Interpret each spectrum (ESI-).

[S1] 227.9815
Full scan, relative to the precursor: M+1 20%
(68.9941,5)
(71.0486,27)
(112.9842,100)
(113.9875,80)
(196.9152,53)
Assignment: Likely inorganic or metal-containing ion. Estimated probability 0.80. RT = 28.5 min Collision energy 21.5.

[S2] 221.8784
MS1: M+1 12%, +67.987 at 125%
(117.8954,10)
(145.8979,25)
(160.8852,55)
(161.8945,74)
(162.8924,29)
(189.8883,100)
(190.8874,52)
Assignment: Likely inorganic or metal-containing ion. Estimated probability 0.80. RT = 28.6 min Collision energy 21.5.

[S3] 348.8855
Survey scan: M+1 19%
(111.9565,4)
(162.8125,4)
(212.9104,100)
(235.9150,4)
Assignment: Likely inorganic or metal-containing ion. This scan alone may not settle the call. Estimated probability 0.78. RT = 28.6 min Collision energy 21.5.

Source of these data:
Organism or sample type: Solanum lycopersicum
Mass spectrometer: Thermo Q Exactive Plus Orbitrap
Material: roots
Strain: Moneymaker
Treatment: hypoxia (48 h waterlogging)
Extract: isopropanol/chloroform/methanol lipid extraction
Method: C30 reversed phase, negative mode
Run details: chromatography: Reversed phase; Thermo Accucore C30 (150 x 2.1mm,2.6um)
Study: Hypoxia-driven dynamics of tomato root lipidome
